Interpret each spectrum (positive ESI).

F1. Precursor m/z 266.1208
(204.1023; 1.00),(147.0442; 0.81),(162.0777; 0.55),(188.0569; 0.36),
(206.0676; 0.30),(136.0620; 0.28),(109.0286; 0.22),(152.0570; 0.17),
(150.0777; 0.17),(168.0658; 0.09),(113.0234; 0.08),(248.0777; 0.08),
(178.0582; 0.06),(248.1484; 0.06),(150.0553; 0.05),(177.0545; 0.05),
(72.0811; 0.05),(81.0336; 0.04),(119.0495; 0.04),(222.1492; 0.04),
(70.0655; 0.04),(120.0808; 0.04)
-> Small ions: 109.0286 C6H5O2+. RT = 7.5 min

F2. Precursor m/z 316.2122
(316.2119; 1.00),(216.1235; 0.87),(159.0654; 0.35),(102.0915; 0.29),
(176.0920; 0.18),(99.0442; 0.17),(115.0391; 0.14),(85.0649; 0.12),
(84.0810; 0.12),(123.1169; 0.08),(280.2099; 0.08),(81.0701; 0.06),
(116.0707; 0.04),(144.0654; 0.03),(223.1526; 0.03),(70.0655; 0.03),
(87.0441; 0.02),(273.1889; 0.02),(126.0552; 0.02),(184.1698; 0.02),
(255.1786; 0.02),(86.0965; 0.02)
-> [M+H]+ of C16H29NO5; best candidate, uncertain: COC(=O)CCC(=O)OCCN1C(C)(C)CC(O)CC1(C)C. (p = 0.64). RT = 7.5 min.
Chance of each structure for C16H29NO5 [M+H]+: COC(=O)CCC(=O)OCCN1C(C)(C)CC(O)CC1(C)C: 0.64; C=C(CC(=O)OC)OOCCN1C(C)(C)CC(O)CC1(C)C: 0.06; COC(=O)CCC(=O)OCCN1C(C)(C)CCC(O)C1(C)C: 0.03; none of these: 0.27
Peak formulas, by exact mass: 316.2119 C16H30NO5+ (precursor); 216.1235 C10H18NO4+; 176.0920 C7H14NO4+; 159.0654 C7H11O4+; 123.1169 C9H15+; 116.0707 C5H10NO2+; 115.0391 C5H7O3+; 102.0915 C5H12NO+; 99.0442 C5H7O2+; 85.0649 C5H9O+; 84.0810 C5H10N+; 81.0701 C6H9+

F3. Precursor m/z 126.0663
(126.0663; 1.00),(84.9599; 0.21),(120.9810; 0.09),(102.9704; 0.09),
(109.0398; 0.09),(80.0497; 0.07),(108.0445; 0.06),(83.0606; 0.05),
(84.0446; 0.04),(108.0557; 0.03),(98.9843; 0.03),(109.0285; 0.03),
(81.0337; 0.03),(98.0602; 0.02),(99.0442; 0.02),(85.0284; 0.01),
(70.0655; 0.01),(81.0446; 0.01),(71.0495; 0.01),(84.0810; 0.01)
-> Ion C5H8N3O+, likely [M+H]+ of C5H7N3O; structure open. RT = 7.3 min

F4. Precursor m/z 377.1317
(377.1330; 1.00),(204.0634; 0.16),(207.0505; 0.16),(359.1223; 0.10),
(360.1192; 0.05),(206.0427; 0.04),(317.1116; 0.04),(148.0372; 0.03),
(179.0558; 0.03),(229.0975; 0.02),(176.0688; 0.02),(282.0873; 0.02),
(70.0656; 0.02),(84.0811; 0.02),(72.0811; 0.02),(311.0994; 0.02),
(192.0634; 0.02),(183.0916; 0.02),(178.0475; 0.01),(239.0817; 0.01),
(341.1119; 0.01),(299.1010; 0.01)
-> Precursor loses H2O to 359.1223, C2H4O2 to 317.1116. Tentative formulas, best first: C16H22N2NaO7+ 0.61; C13H26KN2O8+ 0.39. Top candidate: [M+Na]+ of C16H22N2O7. If C16H22N2NaO7+: assigned ions: 359.1223 C16H20N2NaO6+, 317.1116 C14H18N2NaO5+, 299.1010 C14H16N2NaO4+, 239.0817 C14H11N2O2+, 229.0975 C13H13N2O2+, 207.0505 C7H11O7+, 206.0427 C8H9NNaO4+, 204.0634 C9H11NNaO3+, 192.0634 C8H11NNaO3+, 183.0916 C12H11N2+, 179.0558 C6H11O6+, 178.0475 C7H9NNaO3+, 176.0688 C8H11NNaO2+, 148.0372 C6H7NNaO2+, 84.0811 C5H10N+, 72.0811 C4H10N+, 70.0656 C4H8N+. RT = 7.5 min

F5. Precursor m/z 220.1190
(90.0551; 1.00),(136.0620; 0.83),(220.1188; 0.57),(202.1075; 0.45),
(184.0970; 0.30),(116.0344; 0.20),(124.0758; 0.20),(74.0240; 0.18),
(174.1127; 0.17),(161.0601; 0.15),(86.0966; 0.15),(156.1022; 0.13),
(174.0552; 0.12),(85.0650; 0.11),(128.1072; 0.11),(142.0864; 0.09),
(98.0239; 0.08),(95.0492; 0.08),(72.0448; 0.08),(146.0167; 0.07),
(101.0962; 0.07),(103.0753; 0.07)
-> [M+H]+ of C9H17NO5; best candidate, uncertain: pantothenic acid, CC(C)(CO)C(O)C(=O)NCCC(=O)O. (p = 0.52). RT = 7.5 min.
Chance of each structure for C9H17NO5 [M+H]+: pantothenic acid, CC(C)(CO)C(O)C(=O)NCCC(=O)O: 0.52; 3-[(2,4-dihydroxy-4-methylpentanoyl)amino]propanoic acid, CC(C)(O)CC(O)C(=O)NCCC(=O)O: 0.04; none of these: 0.44
Peak formulas, by exact mass: 220.1188 C9H18NO5+ (precursor); 202.1075 C9H16NO4+ (loss of H2O); 184.0970 C9H14NO3+ (loss of 2 H2O); 174.1127 C8H16NO3+ (loss of CH2O2); 156.1022 C8H14NO2+ (loss of CH2O2 + H2O); 142.0864 C7H12NO2+ (loss of C2H6O3); 128.1072 C7H14NO+ (loss of C2H4O4); 124.0758 C7H10NO+ (loss of C2H8O4); 116.0344 C4H6NO3+; 103.0753 C5H11O2+; 101.0962 C6H13O+; 98.0239 C4H4NO2+; 95.0492 C6H7O+; 90.0551 C3H8NO2+; 86.0966 C5H12N+; 85.0650 C5H9O+; 74.0240 C2H4NO2+; 72.0448 C3H6NO+

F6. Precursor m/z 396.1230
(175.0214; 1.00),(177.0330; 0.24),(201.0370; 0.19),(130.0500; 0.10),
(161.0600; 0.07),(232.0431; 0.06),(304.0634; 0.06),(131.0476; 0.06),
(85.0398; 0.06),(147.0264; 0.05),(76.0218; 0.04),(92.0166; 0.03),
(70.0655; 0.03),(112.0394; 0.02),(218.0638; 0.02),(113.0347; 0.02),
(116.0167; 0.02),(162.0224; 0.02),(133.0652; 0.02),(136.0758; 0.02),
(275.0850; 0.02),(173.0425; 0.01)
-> Tentative formulas, best first: C17H22N3O6S+ 0.72. Top candidate: [M+H]+ of C17H21N3O6S. If C17H22N3O6S+: fragment formulas: 304.0634 C15H14NO4S+, 232.0431 C12H10NO2S+, 201.0370 C12H9OS+, 175.0214 C10H7OS+, 161.0600 C10H9O2+, 147.0264 C9H7S+, 130.0500 C5H8NO3+, 85.0398 C3H5N2O+. RT = 7.5 min

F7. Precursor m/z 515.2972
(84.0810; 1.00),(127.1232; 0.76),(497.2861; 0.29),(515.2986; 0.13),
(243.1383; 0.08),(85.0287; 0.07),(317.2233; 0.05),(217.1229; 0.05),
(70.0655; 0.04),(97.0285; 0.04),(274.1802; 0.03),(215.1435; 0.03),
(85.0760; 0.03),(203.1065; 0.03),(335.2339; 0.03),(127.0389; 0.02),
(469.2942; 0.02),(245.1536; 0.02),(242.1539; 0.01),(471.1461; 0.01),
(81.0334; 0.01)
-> Ion formula probably C25H43N2O9+. (p = 0.51). RT = 7.3 min.
Peak formulas, by exact mass: 515.2986 C25H43N2O9+ (precursor); 497.2861 C25H41N2O8+ (loss of H2O); 317.2233 C19H29N2O2+; 243.1383 C16H19O2+; 217.1229 C14H17O2+; 127.1232 C7H15N2+; 97.0285 C5H5O2+; 85.0287 C4H5O2+; 84.0810 C5H10N+; 70.0655 C4H8N+

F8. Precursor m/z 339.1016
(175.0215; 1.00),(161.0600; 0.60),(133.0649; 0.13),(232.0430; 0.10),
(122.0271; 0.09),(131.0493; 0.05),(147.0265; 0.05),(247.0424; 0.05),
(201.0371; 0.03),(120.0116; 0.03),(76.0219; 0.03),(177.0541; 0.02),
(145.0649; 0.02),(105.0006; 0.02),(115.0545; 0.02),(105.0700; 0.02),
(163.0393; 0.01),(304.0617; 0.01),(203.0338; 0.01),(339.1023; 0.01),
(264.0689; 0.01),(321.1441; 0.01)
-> Tentative formulas, best first: C15H19N2O5S+ 0.61. Top candidate: [M+H]+ of C15H18N2O5S. If C15H19N2O5S+: peaks explained: 247.0424 C13H11O3S+, 232.0430 C12H10NO2S+, 175.0215 C10H7OS+, 161.0600 C10H9O2+, 147.0265 C9H7S+, 133.0649 C9H9O+, 131.0493 C9H7O+, 122.0271 C3H8NO2S+. RT = 7.5 min

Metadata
Organism listed for the study: Solanum lycopersicum
Mass spectrometer: Q Exactive
Material: soil
Method: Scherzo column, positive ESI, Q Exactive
Extract: methanol-water (1:1)
Project: Tomato Endophyte Positive Mode
Accession: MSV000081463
